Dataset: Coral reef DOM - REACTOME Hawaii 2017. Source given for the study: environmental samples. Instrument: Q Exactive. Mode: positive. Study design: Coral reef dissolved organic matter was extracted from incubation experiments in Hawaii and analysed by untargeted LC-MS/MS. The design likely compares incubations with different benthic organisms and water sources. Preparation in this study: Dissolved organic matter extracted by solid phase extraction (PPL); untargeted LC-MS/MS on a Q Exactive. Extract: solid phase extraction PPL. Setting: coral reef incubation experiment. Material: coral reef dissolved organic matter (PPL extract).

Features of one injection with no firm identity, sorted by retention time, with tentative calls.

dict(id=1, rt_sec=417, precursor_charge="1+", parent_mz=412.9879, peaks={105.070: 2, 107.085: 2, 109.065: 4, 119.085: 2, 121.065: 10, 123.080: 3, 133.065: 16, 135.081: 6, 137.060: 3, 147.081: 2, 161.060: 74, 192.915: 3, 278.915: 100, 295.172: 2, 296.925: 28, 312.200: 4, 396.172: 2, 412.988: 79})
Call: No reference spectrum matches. No formula scored well. Small ions: 135.081 C9H11O+, 121.065 C8H9O+.

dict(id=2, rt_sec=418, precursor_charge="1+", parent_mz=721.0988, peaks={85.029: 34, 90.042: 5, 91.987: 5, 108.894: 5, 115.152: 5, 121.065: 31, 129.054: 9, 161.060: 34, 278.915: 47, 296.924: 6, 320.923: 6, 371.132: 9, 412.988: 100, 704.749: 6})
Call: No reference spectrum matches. No formula scored well. Small ions: 85.029 C4H5O2+.

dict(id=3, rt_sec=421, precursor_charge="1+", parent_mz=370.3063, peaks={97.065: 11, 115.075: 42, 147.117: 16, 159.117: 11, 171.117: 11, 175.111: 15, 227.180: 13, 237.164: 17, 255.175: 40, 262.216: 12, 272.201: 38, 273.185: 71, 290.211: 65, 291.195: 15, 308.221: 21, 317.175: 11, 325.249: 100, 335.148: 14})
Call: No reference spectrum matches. No formula scored well. Small ions: 159.117 C12H15+, 147.117 C11H15+, 115.075 C6H11O2+, 97.065 C6H9O+.

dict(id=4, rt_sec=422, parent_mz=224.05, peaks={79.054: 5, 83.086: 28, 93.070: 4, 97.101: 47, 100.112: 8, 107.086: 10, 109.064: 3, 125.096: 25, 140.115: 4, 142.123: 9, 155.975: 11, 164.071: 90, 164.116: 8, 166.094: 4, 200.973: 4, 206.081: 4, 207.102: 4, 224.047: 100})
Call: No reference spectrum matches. No formula scored well. Small ions: 79.054 C6H7+.

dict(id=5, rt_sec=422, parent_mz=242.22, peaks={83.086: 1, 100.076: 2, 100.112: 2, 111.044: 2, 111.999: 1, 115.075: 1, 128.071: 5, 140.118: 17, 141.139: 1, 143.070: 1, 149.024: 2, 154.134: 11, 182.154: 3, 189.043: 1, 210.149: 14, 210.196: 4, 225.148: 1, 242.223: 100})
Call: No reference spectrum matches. No formula scored well.

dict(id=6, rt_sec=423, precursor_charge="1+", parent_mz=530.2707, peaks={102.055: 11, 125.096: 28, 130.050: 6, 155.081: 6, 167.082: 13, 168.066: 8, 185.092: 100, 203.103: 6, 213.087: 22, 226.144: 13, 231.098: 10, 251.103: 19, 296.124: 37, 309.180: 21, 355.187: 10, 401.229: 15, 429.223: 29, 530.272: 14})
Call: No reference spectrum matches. No formula scored well. Small ions: 168.066 C8H10NO3+, 167.082 C8H11N2O2+, 155.081 C7H11N2O2+, 130.050 C5H8NO3+, 125.096 C8H13O+, 102.055 C4H8NO2+.

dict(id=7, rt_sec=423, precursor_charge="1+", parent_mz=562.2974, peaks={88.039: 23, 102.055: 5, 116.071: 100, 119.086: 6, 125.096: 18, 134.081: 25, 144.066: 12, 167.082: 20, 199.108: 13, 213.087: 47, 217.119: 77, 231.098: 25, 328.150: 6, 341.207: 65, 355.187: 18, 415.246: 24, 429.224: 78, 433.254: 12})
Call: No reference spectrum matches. No formula scored well. Small ions: 167.082 C8H11N2O2+, 144.066 C6H10NO3+, 134.081 C5H12NO3+, 119.086 C9H11+, 116.071 C5H10NO2+, 102.055 C4H8NO2+, 88.039 C3H6NO2+.

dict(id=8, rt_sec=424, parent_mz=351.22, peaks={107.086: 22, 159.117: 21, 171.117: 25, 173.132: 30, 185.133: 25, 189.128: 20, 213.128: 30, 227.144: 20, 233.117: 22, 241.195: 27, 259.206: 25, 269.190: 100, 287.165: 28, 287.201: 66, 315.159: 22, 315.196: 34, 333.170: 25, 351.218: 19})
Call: Likely calcium adduct ion: CaC17H36O3Na+.

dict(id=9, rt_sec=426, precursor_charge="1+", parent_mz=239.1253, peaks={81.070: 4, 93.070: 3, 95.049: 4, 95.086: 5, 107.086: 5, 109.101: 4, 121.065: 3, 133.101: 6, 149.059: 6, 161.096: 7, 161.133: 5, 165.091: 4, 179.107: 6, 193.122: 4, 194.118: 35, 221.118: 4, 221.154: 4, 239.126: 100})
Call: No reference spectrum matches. No formula scored well. Small ions: 109.101 C8H13+, 95.086 C7H11+, 81.070 C6H9+.

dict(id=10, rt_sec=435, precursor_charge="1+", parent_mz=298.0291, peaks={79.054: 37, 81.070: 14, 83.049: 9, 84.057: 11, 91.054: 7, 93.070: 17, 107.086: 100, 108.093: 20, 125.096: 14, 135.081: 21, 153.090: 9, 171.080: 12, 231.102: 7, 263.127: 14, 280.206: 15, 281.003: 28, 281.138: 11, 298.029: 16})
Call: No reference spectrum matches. No formula scored well. Small ions: 93.070 C7H9+, 91.054 C7H7+, 83.049 C5H7O+, 81.070 C6H9+, 79.054 C6H7+.

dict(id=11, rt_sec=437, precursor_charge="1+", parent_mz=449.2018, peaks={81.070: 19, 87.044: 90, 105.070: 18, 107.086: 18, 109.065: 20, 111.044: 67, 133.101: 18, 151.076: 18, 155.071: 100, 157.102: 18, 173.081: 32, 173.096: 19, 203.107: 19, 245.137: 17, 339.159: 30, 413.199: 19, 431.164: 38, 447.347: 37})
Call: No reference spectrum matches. No formula scored well. Small ions: 157.102 C12H13+, 155.071 C8H11O3+, 151.076 C9H11O2+, 133.101 C10H13+, 111.044 C6H7O2+, 109.065 C7H9O+, 107.086 C8H11+, 105.070 C8H9+, 87.044 C4H7O2+, 81.070 C6H9+.

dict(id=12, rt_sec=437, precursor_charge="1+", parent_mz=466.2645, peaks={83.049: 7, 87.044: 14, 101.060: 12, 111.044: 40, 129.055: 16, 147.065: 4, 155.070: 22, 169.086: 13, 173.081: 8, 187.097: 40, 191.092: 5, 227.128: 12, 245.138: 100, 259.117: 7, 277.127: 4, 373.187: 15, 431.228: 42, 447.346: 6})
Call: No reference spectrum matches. No formula scored well. Small ions: 155.070 C8H11O3+, 129.055 C6H9O3+, 111.044 C6H7O2+, 101.060 C5H9O2+, 87.044 C4H7O2+, 83.049 C5H7O+.

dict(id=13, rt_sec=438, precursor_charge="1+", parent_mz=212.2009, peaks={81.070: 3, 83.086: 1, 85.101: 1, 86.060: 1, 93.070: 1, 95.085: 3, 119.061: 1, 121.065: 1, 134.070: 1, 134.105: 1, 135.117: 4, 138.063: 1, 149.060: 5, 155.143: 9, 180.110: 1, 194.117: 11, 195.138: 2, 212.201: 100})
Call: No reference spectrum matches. No formula scored well. Small ions: 155.143 C10H19O+, 95.085 C7H11+, 86.060 C4H8NO+, 85.101 C6H13+, 83.086 C6H11+, 81.070 C6H9+.

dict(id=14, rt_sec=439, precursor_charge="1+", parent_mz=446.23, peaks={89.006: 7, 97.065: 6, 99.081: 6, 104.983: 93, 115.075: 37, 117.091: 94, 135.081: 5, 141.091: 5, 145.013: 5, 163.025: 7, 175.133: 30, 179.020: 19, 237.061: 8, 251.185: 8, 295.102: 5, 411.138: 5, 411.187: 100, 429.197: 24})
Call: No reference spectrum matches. No formula scored well. Small ions: 135.081 C9H11O+, 117.091 C6H13O2+, 115.075 C6H11O2+, 99.081 C6H11O+, 97.065 C6H9O+.

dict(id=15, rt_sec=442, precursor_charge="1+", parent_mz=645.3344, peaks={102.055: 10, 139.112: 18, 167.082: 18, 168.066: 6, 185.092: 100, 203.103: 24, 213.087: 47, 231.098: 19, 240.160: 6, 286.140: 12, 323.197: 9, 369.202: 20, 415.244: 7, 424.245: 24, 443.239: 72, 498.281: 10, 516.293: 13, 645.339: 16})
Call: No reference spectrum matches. No formula scored well. Small ions: 167.082 C8H11N2O2+, 102.055 C4H8NO2+.
